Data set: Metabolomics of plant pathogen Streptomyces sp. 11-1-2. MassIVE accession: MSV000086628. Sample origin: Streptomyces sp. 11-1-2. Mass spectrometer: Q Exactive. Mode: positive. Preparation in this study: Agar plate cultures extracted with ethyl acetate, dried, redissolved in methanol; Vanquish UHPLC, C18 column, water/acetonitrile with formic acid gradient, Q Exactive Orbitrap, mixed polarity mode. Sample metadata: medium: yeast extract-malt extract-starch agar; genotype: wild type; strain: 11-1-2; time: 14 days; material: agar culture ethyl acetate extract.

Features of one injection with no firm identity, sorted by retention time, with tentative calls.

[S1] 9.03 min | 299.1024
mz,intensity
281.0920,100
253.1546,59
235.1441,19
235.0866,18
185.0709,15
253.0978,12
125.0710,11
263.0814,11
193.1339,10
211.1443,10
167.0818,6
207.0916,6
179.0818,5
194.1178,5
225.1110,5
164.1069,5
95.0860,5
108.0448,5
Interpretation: Best ion formula, uncertain: C16H15N2O4+.
Chance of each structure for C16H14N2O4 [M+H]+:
- 0.10 amlexanox, CC(C)c1ccc2oc3nc(N)c(C(=O)O)cc3c(=O)c2c1
- 0.90 not listed
Fragment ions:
- 281.0920 = C16H13N2O3+ (H2O lost)
- 263.0814 = C16H11N2O2+ (2 H2O lost)
- 253.0978 = C15H13N2O2+ (CH2O2 lost)
- 235.0866 = C15H11N2O+ (CH2O2 + H2O lost)
- 207.0916 = C14H11N2+ (C2H4O4 lost)
- 185.0709 = C11H9N2O+
- 179.0818 = C9H11N2O2+
- 167.0818 = C8H11N2O2+
- 125.0710 = C6H9N2O+
- 108.0448 = C6H6NO+

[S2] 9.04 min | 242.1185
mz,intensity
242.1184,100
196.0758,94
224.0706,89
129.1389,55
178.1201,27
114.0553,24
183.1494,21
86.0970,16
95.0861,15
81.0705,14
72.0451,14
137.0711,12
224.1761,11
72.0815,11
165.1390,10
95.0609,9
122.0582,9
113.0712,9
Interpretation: Losses from the precursor: C2H6O to 196.0758. Fragments with one fitting formula: 165.1390 C10H17N2+, 95.0861 C7H11+, 95.0609 C5H7N2+, 86.0970 C5H12N+. Formula: undetermined. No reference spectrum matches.

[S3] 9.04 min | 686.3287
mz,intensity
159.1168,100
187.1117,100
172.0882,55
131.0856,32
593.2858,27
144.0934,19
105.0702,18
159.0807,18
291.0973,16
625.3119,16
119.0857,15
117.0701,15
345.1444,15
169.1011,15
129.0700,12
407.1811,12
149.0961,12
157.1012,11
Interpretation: Fragments with one fitting formula: 169.1011 C13H13+, 159.1168 C12H15+, 157.1012 C12H13+, 149.0961 C10H13O+, 131.0856 C10H11+, 129.0700 C10H9+, 119.0857 C9H11+, 117.0701 C9H9+, 105.0702 C8H9+. Ranked ion formulas (unconfirmed): C35H48N3O11+, score 0.17. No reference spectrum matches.

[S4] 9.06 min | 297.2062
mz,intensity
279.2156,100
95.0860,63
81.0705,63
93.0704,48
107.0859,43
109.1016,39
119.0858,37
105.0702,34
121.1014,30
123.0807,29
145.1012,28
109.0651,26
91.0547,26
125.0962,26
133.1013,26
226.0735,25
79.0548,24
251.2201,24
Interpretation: Best ion formula, uncertain: C17H29O4+. This spectrum alone may not be enough to confirm it.
Fragment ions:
- 145.1012 = C11H13+
- 133.1013 = C10H13+
- 125.0962 = C8H13O+
- 123.0807 = C8H11O+
- 121.1014 = C9H13+
- 119.0858 = C9H11+
- 109.1016 = C8H13+
- 109.0651 = C7H9O+
- 107.0859 = C8H11+
- 105.0702 = C8H9+
- 95.0860 = C7H11+
- 93.0704 = C7H9+
- 91.0547 = C7H7+
- 81.0705 = C6H9+
- 79.0548 = C6H7+

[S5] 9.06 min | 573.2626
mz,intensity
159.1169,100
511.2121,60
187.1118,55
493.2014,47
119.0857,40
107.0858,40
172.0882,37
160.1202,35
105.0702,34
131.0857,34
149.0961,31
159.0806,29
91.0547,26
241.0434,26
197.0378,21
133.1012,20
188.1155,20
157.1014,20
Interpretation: Fragments with one fitting formula: 159.1169 C12H15+, 157.1014 C12H13+, 149.0961 C10H13O+, 133.1012 C10H13+, 131.0857 C10H11+, 119.0857 C9H11+, 107.0858 C8H11+, 105.0702 C8H9+, 91.0547 C7H7+. Formula: undetermined. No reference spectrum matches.

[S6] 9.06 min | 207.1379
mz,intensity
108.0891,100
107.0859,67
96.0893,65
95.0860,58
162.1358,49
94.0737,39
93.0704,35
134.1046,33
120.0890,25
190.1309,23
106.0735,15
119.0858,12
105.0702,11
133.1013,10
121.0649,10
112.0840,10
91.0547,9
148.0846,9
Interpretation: Ion C13H19O2+, likely [M+H]+ of C13H18O2; structure open. Much of the strong signal is not assigned to this ion.

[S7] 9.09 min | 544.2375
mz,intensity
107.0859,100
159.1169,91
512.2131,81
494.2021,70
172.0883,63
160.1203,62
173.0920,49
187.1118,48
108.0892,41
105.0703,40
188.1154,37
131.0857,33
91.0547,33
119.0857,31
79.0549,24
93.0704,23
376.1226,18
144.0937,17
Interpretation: Losses from the precursor: CH4O to 512.2131. Fragments with one fitting formula: 173.0920 C7H13N2O3+, 159.1169 C12H15+, 131.0857 C10H11+, 119.0857 C9H11+, 107.0859 C8H11+, 105.0703 C8H9+, 93.0704 C7H9+, 91.0547 C7H7+. Formula: undetermined. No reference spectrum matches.

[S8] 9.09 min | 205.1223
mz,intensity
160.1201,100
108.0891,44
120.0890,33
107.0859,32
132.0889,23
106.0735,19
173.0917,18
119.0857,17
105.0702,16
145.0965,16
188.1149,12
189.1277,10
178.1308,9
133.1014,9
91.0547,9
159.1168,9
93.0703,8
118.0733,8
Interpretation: Composition C13H17O2+; not identified further. Much of the strong signal is not assigned to this ion.

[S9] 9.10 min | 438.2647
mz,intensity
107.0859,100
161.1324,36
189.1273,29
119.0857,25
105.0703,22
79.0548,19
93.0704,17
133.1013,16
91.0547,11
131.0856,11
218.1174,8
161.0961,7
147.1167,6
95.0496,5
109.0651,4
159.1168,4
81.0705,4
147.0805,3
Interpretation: Fragments with one fitting formula: 161.1324 C12H17+, 161.0961 C11H13O+, 147.1167 C11H15+, 133.1013 C10H13+, 131.0856 C10H11+, 119.0857 C9H11+, 107.0859 C8H11+, 105.0703 C8H9+, 93.0704 C7H9+, 91.0547 C7H7+, 79.0548 C6H7+. Ranked ion formulas (unconfirmed): C27H36NO4+, score 0.48. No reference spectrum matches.

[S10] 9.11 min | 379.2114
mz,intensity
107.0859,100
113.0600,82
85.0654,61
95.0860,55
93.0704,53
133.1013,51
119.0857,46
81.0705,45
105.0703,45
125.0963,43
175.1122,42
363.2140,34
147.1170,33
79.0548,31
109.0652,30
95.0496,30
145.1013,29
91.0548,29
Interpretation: Ion C21H31O6+, likely [M+H]+ of C21H30O6; structure open.
Fragment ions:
- 175.1122 = C12H15O+
- 147.1170 = C11H15+
- 145.1013 = C11H13+
- 133.1013 = C10H13+
- 125.0963 = C8H13O+
- 119.0857 = C9H11+
- 113.0600 = C6H9O2+
- 109.0652 = C7H9O+
- 107.0859 = C8H11+
- 105.0703 = C8H9+
- 95.0860 = C7H11+
- 95.0496 = C6H7O+
- 93.0704 = C7H9+
- 91.0548 = C7H7+
- 85.0654 = C5H9O+
- 81.0705 = C6H9+
- 79.0548 = C6H7+

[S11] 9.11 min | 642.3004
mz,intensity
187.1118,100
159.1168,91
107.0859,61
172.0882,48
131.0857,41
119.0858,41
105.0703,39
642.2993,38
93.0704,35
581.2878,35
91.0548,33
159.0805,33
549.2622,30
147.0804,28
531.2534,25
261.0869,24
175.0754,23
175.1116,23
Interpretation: Fragments with one fitting formula: 159.1168 C12H15+, 147.0804 C10H11O+, 131.0857 C10H11+, 119.0858 C9H11+, 107.0859 C8H11+, 105.0703 C8H9+, 93.0704 C7H9+, 91.0548 C7H7+. Formula: undetermined. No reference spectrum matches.

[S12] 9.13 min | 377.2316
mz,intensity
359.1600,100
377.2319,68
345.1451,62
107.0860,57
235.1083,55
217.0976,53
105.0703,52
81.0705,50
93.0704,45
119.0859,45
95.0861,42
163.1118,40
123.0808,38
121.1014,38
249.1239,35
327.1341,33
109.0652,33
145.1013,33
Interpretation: Composition C22H33O5+; not identified further.
Fragment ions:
- 377.2319 = precursor
- 163.1118 = C11H15O+
- 145.1013 = C11H13+
- 123.0808 = C8H11O+
- 121.1014 = C9H13+
- 119.0859 = C9H11+
- 109.0652 = C7H9O+
- 107.0860 = C8H11+
- 105.0703 = C8H9+
- 95.0861 = C7H11+
- 93.0704 = C7H9+
- 81.0705 = C6H9+

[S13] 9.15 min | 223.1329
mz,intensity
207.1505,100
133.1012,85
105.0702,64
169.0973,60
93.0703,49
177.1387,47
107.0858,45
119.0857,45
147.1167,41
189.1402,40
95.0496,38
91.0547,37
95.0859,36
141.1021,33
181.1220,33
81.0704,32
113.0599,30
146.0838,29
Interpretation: Composition C13H19O3+; not identified further.
Fragment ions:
- 181.1220 = C11H17O2+ (C2H2O lost)
- 147.1167 = C11H15+ (C2H4O3 lost)
- 133.1012 = C10H13+ (C3H6O3 lost)
- 119.0857 = C9H11+
- 113.0599 = C6H9O2+
- 107.0858 = C8H11+
- 105.0702 = C8H9+
- 95.0859 = C7H11+
- 95.0496 = C6H7O+
- 93.0703 = C7H9+
- 91.0547 = C7H7+
- 81.0704 = C6H9+

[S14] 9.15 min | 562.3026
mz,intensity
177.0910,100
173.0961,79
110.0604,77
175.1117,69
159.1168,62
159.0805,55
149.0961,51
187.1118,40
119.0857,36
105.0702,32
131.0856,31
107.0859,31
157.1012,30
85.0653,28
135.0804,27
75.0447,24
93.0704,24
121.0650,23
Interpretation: Fragments with one fitting formula: 159.1168 C12H15+, 159.0805 C11H11O+, 157.1012 C12H13+, 149.0961 C10H13O+, 135.0804 C9H11O+, 131.0856 C10H11+, 121.0650 C8H9O+, 119.0857 C9H11+, 110.0604 C6H8NO+, 107.0859 C8H11+, 105.0702 C8H9+, 93.0704 C7H9+, 85.0653 C5H9O+. Ranked ion formulas (unconfirmed): C30H44NO9+, score 0.18. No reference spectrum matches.

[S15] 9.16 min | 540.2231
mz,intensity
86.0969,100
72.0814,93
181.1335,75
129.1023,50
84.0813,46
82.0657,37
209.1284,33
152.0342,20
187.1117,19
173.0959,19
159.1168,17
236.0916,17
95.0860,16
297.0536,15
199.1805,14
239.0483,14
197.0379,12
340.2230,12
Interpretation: Fragments with one fitting formula: 173.0959 C12H13O+, 159.1168 C12H15+, 152.0342 C7H6NO3+, 129.1023 C6H13N2O+, 95.0860 C7H11+, 86.0969 C5H12N+, 84.0813 C5H10N+, 82.0657 C5H8N+. Formula: undetermined. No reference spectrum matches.

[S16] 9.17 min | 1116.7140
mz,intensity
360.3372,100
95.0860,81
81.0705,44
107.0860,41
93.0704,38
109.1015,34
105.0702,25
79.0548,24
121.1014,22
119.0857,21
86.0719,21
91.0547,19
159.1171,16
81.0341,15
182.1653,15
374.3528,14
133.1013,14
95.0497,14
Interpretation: Tentatively CC(=CCCCCCNC(=N)N)CC(C)C1OC(=O)C(C)C(O)C=CC(C)C(O)CC(O)C(C)C(O)CCC(C)C(O)CC2(O)OC(CC(OC(=O)CC(=O)O)CC(O)CC(O)C(C)C(O)C(C)=CCCC1C)CC(O)C2O or a related isomer (C57H101N3O18, [M+H]+). Likely class: Macrolides and analogues.
Chance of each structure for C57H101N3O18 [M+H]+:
- 0.07 CC(=CCCCCCNC(=N)N)CC(C)C1OC(=O)C(C)C(O)C=CC(C)C(O)CC(O)C(C)C(O)CCC(C)C(O)CC2(O)OC(CC(OC(=O)CC(=O)O)CC(O)CC(O)C(C)C(O)C(C)=CCCC1C)CC(O)C2O
- 0.05 Guanidylfungin B, CC(=CCCCCCNC(=N)N)CC(C)C1OC(=O)C(C)C(OC(=O)CC(=O)O)C=CC(C)C(O)CC(O)C(C)C(O)CCC(C)C(O)CC2(O)OC(CC(O)CC(O)CC(O)C(C)C(O)C(C)=CCCC1C)CC(O)C2O
- 0.88 not listed
Fragment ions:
- 374.3528 = C24H44N3+
- 360.3372 = C23H42N3+
- 182.1653 = C10H20N3+
- 159.1171 = C12H15+
- 133.1013 = C10H13+
- 121.1014 = C9H13+
- 119.0857 = C9H11+
- 109.1015 = C8H13+
- 107.0860 = C8H11+
- 105.0702 = C8H9+
- 95.0860 = C7H11+
- 95.0497 = C6H7O+
- 93.0704 = C7H9+
- 91.0547 = C7H7+
- 86.0719 = C3H8N3+
- 81.0705 = C6H9+
- 81.0341 = C5H5O+
- 79.0548 = C6H7+

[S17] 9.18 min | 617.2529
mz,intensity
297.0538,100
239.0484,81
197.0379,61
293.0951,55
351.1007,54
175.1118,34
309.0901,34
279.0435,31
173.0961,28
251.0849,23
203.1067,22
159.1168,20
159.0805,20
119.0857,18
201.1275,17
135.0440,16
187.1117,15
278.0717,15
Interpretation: Fragments with one fitting formula: 159.1168 C12H15+, 119.0857 C9H11+. Formula: undetermined. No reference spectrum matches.

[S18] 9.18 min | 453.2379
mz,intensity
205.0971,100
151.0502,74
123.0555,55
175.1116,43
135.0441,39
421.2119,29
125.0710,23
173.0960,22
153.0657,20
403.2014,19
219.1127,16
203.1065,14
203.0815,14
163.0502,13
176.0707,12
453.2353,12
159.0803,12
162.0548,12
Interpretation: Best ion formula, uncertain: C26H33N2O5+.
Fragment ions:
- 453.2353 = precursor
- 421.2119 = C25H29N2O4+ (CH4O lost)
- 403.2014 = C25H27N2O3+ (CH6O2 lost)
- 219.1127 = C12H15N2O2+
- 205.0971 = C11H13N2O2+
- 203.1065 = C13H15O2+
- 203.0815 = C11H11N2O2+
- 176.0707 = C10H10NO2+
- 175.1116 = C12H15O+
- 173.0960 = C12H13O+
- 163.0502 = C8H7N2O2+
- 162.0548 = C9H8NO2+
- 159.0803 = C11H11O+
- 153.0657 = C7H9N2O2+
- 151.0502 = C7H7N2O2+
- 135.0441 = C8H7O2+
- 125.0710 = C6H9N2O+
- 123.0555 = C6H7N2O+

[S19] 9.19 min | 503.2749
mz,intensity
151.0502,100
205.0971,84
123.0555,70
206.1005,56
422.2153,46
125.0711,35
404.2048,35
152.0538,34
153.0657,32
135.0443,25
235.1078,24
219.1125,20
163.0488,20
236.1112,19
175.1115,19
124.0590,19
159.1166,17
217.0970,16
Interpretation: Fragments with one fitting formula: 153.0657 C7H9N2O2+, 151.0502 C7H7N2O2+, 125.0711 C6H9N2O+, 123.0555 C6H7N2O+. Formula: undetermined. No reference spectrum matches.

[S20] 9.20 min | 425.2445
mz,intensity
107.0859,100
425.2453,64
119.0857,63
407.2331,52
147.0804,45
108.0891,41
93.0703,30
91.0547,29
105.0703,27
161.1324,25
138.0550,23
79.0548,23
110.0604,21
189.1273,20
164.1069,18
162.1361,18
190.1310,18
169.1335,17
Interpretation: Ranked ion formulas (unconfirmed): C25H33N2O4+, score 0.72. If right, neutral C25H32N2O4, [M+H]+. If C25H33N2O4+: assigned ions: 407.2331 C25H31N2O3+, 189.1273 C13H17O+, 169.1335 C9H17N2O+, 164.1069 C10H14NO+, 161.1324 C12H17+, 147.0804 C10H11O+, 138.0550 C7H8NO2+, 119.0857 C9H11+, 110.0604 C6H8NO+, 107.0859 C8H11+, 105.0703 C8H9+, 93.0703 C7H9+, 91.0547 C7H7+, 79.0548 C6H7+. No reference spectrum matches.

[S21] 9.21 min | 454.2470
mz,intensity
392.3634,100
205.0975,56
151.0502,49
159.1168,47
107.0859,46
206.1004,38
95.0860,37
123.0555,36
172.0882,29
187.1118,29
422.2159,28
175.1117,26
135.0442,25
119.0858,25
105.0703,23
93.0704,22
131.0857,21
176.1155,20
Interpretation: Fragments with one fitting formula: 159.1168 C12H15+, 151.0502 C7H7N2O2+, 131.0857 C10H11+, 123.0555 C6H7N2O+, 119.0858 C9H11+, 107.0859 C8H11+, 105.0703 C8H9+, 95.0860 C7H11+, 93.0704 C7H9+. Formula: undetermined. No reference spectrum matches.

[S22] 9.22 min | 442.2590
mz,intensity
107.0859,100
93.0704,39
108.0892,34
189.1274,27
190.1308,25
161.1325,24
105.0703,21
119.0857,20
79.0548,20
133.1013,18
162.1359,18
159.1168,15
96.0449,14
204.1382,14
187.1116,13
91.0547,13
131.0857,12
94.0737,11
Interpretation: Fragments with one fitting formula: 161.1325 C12H17+, 159.1168 C12H15+, 133.1013 C10H13+, 131.0857 C10H11+, 119.0857 C9H11+, 107.0859 C8H11+, 105.0703 C8H9+, 96.0449 C5H6NO+, 93.0704 C7H9+, 91.0547 C7H7+. Formula: undetermined. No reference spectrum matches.

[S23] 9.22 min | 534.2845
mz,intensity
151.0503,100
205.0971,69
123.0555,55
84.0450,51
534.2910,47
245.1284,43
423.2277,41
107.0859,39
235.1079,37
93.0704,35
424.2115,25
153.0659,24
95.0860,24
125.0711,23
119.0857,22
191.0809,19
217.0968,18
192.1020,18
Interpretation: Fragments with one fitting formula: 153.0659 C7H9N2O2+, 125.0711 C6H9N2O+, 123.0555 C6H7N2O+, 119.0857 C9H11+, 107.0859 C8H11+, 95.0860 C7H11+, 93.0704 C7H9+, 84.0450 C4H6NO+. Formula: undetermined. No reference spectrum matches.

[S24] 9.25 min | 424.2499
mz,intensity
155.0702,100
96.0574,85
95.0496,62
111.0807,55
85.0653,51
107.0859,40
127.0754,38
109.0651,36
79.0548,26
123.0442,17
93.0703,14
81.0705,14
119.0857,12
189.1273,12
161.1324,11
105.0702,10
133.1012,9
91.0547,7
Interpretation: Fragments with one fitting formula: 161.1324 C12H17+, 155.0702 C8H11O3+, 133.1012 C10H13+, 127.0754 C7H11O2+, 123.0442 C7H7O2+, 119.0857 C9H11+, 111.0807 C7H11O+, 109.0651 C7H9O+, 107.0859 C8H11+, 105.0702 C8H9+, 95.0496 C6H7O+, 93.0703 C7H9+, 91.0547 C7H7+, 85.0653 C5H9O+, 81.0705 C6H9+, 79.0548 C6H7+. Formula: undetermined. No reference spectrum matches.

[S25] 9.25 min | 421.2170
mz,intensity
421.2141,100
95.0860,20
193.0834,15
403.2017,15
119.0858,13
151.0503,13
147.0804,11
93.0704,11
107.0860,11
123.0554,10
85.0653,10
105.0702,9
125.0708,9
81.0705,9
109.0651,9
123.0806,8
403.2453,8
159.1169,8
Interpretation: Fragments with one fitting formula: 159.1169 C12H15+, 147.0804 C10H11O+, 125.0708 C6H9N2O+, 123.0806 C8H11O+, 123.0554 C6H7N2O+, 119.0858 C9H11+, 109.0651 C7H9O+, 107.0860 C8H11+, 105.0702 C8H9+, 95.0860 C7H11+, 93.0704 C7H9+, 85.0653 C5H9O+, 81.0705 C6H9+. Formula: undetermined. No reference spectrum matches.
